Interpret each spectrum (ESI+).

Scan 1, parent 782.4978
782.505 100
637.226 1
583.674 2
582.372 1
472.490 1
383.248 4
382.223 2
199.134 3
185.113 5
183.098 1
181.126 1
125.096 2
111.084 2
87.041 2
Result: Ion formula probably C42H72NO12+. Observed at 3.2 min.

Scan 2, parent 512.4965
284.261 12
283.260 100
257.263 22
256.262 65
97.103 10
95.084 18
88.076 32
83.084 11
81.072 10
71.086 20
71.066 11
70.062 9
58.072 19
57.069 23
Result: Ion formula probably C32H66NO3+. This scan alone may not settle the call. (p = 0.68). Observed at 3.3 min.
Peak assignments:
57.069: C4H9+
71.086: C5H11+
83.084: C6H11+
88.076: C4H10NO+
95.084: C7H11+
256.262: C16H34NO+
283.260: C18H35O2+

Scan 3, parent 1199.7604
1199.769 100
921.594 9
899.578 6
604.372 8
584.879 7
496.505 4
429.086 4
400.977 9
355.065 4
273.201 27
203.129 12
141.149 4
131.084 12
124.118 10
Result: Ion formula probably C73H108NaO12+. This scan alone may not settle the call. Observed at 3.4 min.

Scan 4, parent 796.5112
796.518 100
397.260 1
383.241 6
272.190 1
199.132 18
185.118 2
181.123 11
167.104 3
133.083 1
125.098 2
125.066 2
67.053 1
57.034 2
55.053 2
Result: Ion formula probably C43H74NO12+. (p = 0.56). Observed at 3.4 min.
Peak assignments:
55.053: C4H7+
57.034: C3H5O+
67.053: C5H7+
167.104: C10H15O2+
181.123: C11H17O2+
185.118: C10H17O3+
199.132: C11H19O3+
383.241: C21H35O6+
796.518: precursor
Structure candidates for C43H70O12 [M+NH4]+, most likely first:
Trinactin, CCC1CC2CCC(O2)C(C)C(=O)OC(CC)CC2CCC(O2)C(C)C(=O)OC(CC)CC2CCC(O2)C(C)C(=O)OC(C)CC2CCC(O2)C(C)C(=O)O1: 30%
CCC1CC2CCC(O2)C(C)C(=O)OC(C)CC2CCC(O2)C(C)C(=O)OC(C(C)C)CC2CCC(O2)C(C)C(=O)OC(C)CC2CCC(O2)C(C)C(=O)O1: 11%
something else: 59%

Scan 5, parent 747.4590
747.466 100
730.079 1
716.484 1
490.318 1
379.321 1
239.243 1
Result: Composition C40H68NaO11+; not identified further. This scan alone may not settle the call. Observed at 3.2 min.

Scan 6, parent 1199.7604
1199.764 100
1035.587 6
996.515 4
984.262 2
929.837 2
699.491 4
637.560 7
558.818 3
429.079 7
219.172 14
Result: [M+Na]+ of C73H108O12; best candidate, uncertain: Antioxidant 1010, CC(C)(C)c1cc(CCC(=O)OCC(COC(=O)CCc2cc(C(C)(C)C)c(O)c(C(C)(C)C)c2)(COC(=O)CCc2cc(C(C)(C)C)c(O)c(C(C)(C)C)c2)COC(=O)CCc2cc(C(C)(C)C)c(O)c(C(C)(C)C)c2)cc(C(C)(C)C)c1O. This scan alone may not settle the call. (p = 0.59). Observed at 3.4 min.
Structure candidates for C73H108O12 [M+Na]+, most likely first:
Antioxidant 1010, CC(C)(C)c1cc(CCC(=O)OCC(COC(=O)CCc2cc(C(C)(C)C)c(O)c(C(C)(C)C)c2)(COC(=O)CCc2cc(C(C)(C)C)c(O)c(C(C)(C)C)c2)COC(=O)CCc2cc(C(C)(C)C)c(O)c(C(C)(C)C)c2)cc(C(C)(C)C)c1O: 59%
something else: 41%

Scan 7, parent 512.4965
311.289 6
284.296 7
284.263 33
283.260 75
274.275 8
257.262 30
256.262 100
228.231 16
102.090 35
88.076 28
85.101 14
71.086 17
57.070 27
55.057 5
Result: Ion formula probably C32H66NO3+. This scan alone may not settle the call. (p = 0.53). Observed at 3.5 min.
Peak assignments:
57.070: C4H9+
71.086: C5H11+
85.101: C6H13+
88.076: C4H10NO+
102.090: C5H12NO+
228.231: C14H30NO+
256.262: C16H34NO+
274.275: C16H36NO2+
283.260: C18H35O2+
284.296: C18H38NO+

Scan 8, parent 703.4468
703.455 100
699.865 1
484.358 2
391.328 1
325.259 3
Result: Ion formula probably C42H64NaO7+. This scan alone may not settle the call. Observed at 3.4 min.

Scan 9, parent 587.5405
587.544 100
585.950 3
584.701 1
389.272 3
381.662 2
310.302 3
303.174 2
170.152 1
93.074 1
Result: Composition C36H72N2NaO2+; not identified further. This ion alone may not settle the call. Observed at 3.2 min.

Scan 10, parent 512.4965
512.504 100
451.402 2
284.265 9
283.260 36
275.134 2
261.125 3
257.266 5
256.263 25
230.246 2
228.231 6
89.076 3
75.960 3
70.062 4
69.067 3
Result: Ion formula probably C32H66NO3+. This scan alone may not settle the call. (p = 0.72). Observed at 3.4 min.
Peak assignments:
228.231: C14H30NO+
230.246: C14H32NO+
256.263: C16H34NO+
283.260: C18H35O2+
512.504: precursor

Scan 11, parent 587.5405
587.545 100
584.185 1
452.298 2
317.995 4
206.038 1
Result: Composition C36H72N2NaO2+; not identified further. This ion alone may not settle the call. Observed at 3.3 min.

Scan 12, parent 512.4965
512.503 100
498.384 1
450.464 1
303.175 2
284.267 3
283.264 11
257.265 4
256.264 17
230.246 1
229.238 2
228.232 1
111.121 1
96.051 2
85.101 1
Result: Ion formula probably C32H66NO3+. This scan alone may not settle the call. (p = 0.78). Observed at 3.3 min.
Peak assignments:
85.101: C6H13+
228.232: C14H30NO+
230.246: C14H32NO+
256.264: C16H34NO+
283.264: C18H35O2+
450.464: C30H60NO+ (C2H6O2 lost)
512.503: precursor

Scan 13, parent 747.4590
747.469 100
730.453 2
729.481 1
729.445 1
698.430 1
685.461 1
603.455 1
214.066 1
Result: Ion formula probably C40H68NaO11+. This scan alone may not settle the call. (p = 0.82). Observed at 3.2 min.
Peak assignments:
685.461: C39H66NaO8+ (CH2O3 lost)
747.469: precursor

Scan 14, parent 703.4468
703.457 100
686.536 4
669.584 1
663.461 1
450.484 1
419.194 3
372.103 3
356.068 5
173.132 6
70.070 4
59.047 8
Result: Ion formula probably C42H64NaO7+. This scan alone may not settle the call. Observed at 3.4 min.

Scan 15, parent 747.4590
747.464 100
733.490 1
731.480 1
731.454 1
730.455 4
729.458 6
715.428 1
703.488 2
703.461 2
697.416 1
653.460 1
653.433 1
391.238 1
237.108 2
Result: [M+Na]+ of C40H68O11; best candidate, uncertain: Nigericin, COC1CC(CC2CCC(C)C(C(C)C(=O)O)O2)OC2(OC(C)(C3CCC(C)(C4OC(C5OC(O)(CO)C(C)CC5C)CC4C)O3)CC2C)C1C. (p = 0.67). Observed at 3.2 min.
Peak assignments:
237.108: C11H18NaO4+
729.458: C40H66NaO10+ (H2O lost)
747.464: precursor
Structure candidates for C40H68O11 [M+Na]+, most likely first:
Nigericin, COC1CC(CC2CCC(C)C(C(C)C(=O)O)O2)OC2(OC(C)(C3CCC(C)(C4OC(C5OC(O)(CO)C(C)CC5C)CC4C)O3)CC2C)C1C: 67%
something else: 33%

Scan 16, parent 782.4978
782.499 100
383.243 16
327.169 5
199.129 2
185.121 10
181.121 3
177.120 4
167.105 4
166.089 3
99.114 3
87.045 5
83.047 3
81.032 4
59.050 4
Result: Ion formula probably C42H72NO12+. (p = 0.80). Observed at 3.3 min.
Peak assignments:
59.050: C3H7O+
81.032: C5H5O+
87.045: C4H7O2+
167.105: C10H15O2+
181.121: C11H17O2+
383.243: C21H35O6+
782.499: precursor

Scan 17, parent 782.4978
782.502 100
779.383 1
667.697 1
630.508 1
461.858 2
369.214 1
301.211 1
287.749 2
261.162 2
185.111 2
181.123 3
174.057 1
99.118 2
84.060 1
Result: Ion formula probably C42H72NO12+. Observed at 3.3 min.

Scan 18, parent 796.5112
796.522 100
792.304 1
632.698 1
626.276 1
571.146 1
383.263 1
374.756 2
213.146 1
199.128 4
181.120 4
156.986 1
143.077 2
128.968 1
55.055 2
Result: Composition C43H74NO12+; not identified further. This scan alone may not settle the call. Observed at 3.4 min.

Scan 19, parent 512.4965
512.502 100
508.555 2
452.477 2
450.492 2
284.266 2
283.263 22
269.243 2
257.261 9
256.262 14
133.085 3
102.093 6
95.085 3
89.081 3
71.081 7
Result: Ion formula probably C32H66NO3+. This scan alone may not settle the call. (p = 0.77). Observed at 3.3 min.
Peak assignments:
95.085: C7H11+
256.262: C16H34NO+
283.263: C18H35O2+
452.477: C30H62NO+ (C2H4O2 lost)
512.502: precursor

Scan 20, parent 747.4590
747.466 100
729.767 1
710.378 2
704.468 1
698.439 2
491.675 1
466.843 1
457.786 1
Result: Ion formula probably C40H68NaO11+. This scan alone may not settle the call. Observed at 3.3 min.

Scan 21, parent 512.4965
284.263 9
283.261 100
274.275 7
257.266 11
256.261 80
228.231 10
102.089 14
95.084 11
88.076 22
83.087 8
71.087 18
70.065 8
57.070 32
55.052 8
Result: Ion formula probably C32H66NO3+. This scan alone may not settle the call. (p = 0.68). Observed at 3.4 min.
Peak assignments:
55.052: C4H7+
57.070: C4H9+
70.065: C4H8N+
71.087: C5H11+
88.076: C4H10NO+
95.084: C7H11+
228.231: C14H30NO+
256.261: C16H34NO+
274.275: C16H36NO2+
283.261: C18H35O2+

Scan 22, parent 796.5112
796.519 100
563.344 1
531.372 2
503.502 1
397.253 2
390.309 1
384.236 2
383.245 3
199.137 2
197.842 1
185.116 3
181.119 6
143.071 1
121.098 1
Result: Ion formula probably C43H74NO12+. This scan alone may not settle the call. (p = 0.69). Observed at 3.5 min.
Peak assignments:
185.116: C10H17O3+
384.236: C20H34NO6+
531.372: C32H51O6+
563.344: C28H51O11+
796.519: precursor

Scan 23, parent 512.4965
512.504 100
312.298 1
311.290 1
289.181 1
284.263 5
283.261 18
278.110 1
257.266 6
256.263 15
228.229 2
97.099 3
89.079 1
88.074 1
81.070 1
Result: Ion formula probably C32H66NO3+. This scan alone may not settle the call. (p = 0.69). Observed at 3.4 min.
Peak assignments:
81.070: C6H9+
88.074: C4H10NO+
228.229: C14H30NO+
256.263: C16H34NO+
283.261: C18H35O2+
311.290: C20H39O2+
512.504: precursor

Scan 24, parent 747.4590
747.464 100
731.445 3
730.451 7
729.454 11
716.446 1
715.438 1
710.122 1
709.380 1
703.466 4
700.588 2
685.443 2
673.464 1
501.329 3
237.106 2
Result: Ion formula probably C40H68NaO11+. (p = 0.70). Observed at 3.3 min.
Peak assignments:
501.329: C23H49O11+
673.464: C38H66NaO8+ (C2H2O3 lost)
703.466: C39H68NaO9+ (CO2 lost)
715.438: C39H64NaO10+ (CH4O lost)
729.454: C40H66NaO10+ (H2O lost)
747.464: precursor
Structure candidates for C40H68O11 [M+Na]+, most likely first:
Nigericin, COC1CC(CC2CCC(C)C(C(C)C(=O)O)O2)OC2(OC(C)(C3CCC(C)(C4OC(C5OC(O)(CO)C(C)CC5C)CC4C)O3)CC2C)C1C: 33%
something else: 67%

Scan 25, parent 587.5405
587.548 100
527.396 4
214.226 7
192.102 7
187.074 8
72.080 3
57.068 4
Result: Ion formula probably C36H72N2NaO2+. This ion alone may not settle the call. Observed at 3.3 min.

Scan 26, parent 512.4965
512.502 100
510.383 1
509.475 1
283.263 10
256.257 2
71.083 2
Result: Ion formula probably C32H66NO3+. This scan alone may not settle the call. (p = 0.78). Observed at 3.3 min.
Peak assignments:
283.263: C18H35O2+
512.502: precursor

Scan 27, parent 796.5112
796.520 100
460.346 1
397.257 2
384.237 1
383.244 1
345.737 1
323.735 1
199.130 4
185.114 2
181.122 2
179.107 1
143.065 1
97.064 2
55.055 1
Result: Ion formula probably C43H74NO12+. Observed at 3.4 min.

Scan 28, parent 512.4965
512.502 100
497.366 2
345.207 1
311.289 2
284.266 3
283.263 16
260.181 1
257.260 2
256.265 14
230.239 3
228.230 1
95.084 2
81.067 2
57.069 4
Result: Ion formula probably C32H66NO3+. This scan alone may not settle the call. (p = 0.72). Observed at 3.5 min.
Peak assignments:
57.069: C4H9+
95.084: C7H11+
228.230: C14H30NO+
256.265: C16H34NO+
283.263: C18H35O2+
512.502: precursor

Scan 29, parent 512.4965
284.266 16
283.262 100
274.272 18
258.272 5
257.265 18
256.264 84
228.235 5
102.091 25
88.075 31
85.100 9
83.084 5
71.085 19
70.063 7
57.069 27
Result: Ion formula probably C32H66NO3+. This scan alone may not settle the call. (p = 0.78). Observed at 3.3 min.
Peak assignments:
57.069: C4H9+
70.063: C4H8N+
71.085: C5H11+
83.084: C6H11+
85.100: C6H13+
88.075: C4H10NO+
102.091: C5H12NO+
256.264: C16H34NO+
274.272: C16H36NO2+
283.262: C18H35O2+

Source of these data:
Source: Antarctic bacteria
Mass spectrometer: Agilent QTOF
Treatment: untreated control
Medium: M1
Study: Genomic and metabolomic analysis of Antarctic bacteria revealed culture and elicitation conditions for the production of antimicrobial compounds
